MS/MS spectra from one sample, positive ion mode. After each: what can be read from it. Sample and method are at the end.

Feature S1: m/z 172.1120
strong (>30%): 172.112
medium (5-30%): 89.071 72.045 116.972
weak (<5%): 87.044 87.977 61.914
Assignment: Best ion formula, uncertain: C12H14N+. This scan alone may not settle the call. Retention 10.8 min.

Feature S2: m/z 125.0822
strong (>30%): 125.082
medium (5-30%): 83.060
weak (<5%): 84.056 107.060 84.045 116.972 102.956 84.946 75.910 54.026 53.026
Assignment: Best ion formula, uncertain: C5H9N4+. Retention 10.8 min.

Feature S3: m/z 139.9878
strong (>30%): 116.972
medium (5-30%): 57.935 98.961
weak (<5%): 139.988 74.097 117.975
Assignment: Likely inorganic or metal-containing ion. Confidence 0.80. Retention 11.0 min.

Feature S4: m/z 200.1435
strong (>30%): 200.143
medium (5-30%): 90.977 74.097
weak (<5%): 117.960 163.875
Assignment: Ion formula C14H18N+; adduct and structure open. This scan alone may not settle the call. Retention 11.0 min.

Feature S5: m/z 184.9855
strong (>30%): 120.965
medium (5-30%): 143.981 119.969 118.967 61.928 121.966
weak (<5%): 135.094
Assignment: Likely inorganic or metal-containing ion. Confidence 0.80. Retention 11.1 min.

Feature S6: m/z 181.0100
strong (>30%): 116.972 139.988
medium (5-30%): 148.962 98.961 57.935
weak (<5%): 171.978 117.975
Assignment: Likely inorganic or metal-containing ion. Confidence 0.80. Retention 11.1 min.

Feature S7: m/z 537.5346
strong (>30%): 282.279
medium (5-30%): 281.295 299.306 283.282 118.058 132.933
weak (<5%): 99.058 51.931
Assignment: Tentatively N-[2-(hexadecanoylamino)ethyl]hexadecanamide, CCCCCCCCCCCCCCCC(=O)NCCNC(=O)CCCCCCCCCCCCCCC or a related isomer (C34H68N2O2, [M+H]+). Confidence 0.68. Retention 11.2 min.
Peak formulas, by exact mass: 299.306 C18H39N2O+ | 282.279 C18H36NO+ | 281.295 C18H37N2+
Structure candidates for C34H68N2O2 [M+H]+, most likely first: 68% N-[2-(hexadecanoylamino)ethyl]hexadecanamide, CCCCCCCCCCCCCCCC(=O)NCCNC(=O)CCCCCCCCCCCCCCC | 32% none of these

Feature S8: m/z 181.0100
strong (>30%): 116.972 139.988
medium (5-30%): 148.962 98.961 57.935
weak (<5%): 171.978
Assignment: Likely inorganic or metal-containing ion. Confidence 0.80. Retention 11.3 min.

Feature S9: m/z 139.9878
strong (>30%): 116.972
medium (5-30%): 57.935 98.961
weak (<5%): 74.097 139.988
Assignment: Likely inorganic or metal-containing ion. Confidence 0.80. Retention 11.3 min.

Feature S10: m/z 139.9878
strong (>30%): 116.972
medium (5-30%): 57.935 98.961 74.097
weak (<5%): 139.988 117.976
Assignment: Likely inorganic or metal-containing ion. Confidence 0.80. Retention 11.5 min.

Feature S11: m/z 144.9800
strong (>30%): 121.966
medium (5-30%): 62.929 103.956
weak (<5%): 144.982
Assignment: Likely inorganic or metal-containing ion. This scan alone may not settle the call. Confidence 0.72. Retention 11.5 min.

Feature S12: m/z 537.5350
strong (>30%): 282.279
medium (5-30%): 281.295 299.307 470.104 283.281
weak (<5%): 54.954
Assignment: Tentatively N-[2-(hexadecanoylamino)ethyl]hexadecanamide, CCCCCCCCCCCCCCCC(=O)NCCNC(=O)CCCCCCCCCCCCCCC or a related isomer (C34H68N2O2, [M+H]+). Confidence 0.68. Retention 11.6 min.
Peak formulas, by exact mass: 299.307 C18H39N2O+ | 282.279 C18H36NO+ | 281.295 C18H37N2+
Structure candidates for C34H68N2O2 [M+H]+, most likely first: 68% N-[2-(hexadecanoylamino)ethyl]hexadecanamide, CCCCCCCCCCCCCCCC(=O)NCCNC(=O)CCCCCCCCCCCCCCC | 32% none of these

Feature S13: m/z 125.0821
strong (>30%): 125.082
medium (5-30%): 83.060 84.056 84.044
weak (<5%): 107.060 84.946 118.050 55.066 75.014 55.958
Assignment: Best ion formula, uncertain: C5H9N4+. Confidence 0.88. Retention 11.6 min.
Peak formulas, by exact mass: 125.082 C5H9N4+ (precursor) | 84.056 C3H6N3+ loss of C2H3N | 83.060 C4H7N2+ loss of CH2N2

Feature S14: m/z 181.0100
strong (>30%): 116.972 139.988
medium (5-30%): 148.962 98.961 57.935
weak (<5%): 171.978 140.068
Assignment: Likely inorganic or metal-containing ion. Confidence 0.80. Retention 11.7 min.

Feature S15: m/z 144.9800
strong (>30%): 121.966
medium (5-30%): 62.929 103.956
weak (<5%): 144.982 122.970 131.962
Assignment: Likely inorganic or metal-containing ion. This scan alone may not settle the call. Confidence 0.78. Retention 11.7 min.

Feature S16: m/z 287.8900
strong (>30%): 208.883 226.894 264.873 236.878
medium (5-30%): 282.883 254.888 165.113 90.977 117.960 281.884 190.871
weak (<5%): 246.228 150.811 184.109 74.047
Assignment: Likely inorganic or metal-containing ion. Confidence 0.80. Retention 11.9 min.

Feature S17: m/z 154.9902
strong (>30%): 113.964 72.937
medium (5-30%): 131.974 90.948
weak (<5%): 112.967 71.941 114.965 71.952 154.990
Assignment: Likely inorganic or metal-containing ion. Confidence 0.80. Retention 11.9 min.

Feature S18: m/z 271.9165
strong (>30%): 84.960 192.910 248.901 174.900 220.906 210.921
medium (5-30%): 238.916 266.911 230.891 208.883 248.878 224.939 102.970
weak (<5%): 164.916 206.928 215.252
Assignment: Likely inorganic or metal-containing ion. Confidence 0.80. Retention 11.9 min.

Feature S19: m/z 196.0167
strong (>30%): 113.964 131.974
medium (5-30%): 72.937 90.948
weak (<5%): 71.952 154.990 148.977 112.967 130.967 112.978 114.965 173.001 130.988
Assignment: Likely inorganic or metal-containing ion. Confidence 0.80. Retention 12.0 min.

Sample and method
Species: Rattus
Mass spectrometer: Q Exactive
Preparation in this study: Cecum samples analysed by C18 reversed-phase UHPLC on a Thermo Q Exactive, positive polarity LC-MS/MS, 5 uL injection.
Material: cecum
Method: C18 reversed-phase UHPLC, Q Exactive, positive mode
Data set: SEED - Rat Cecum
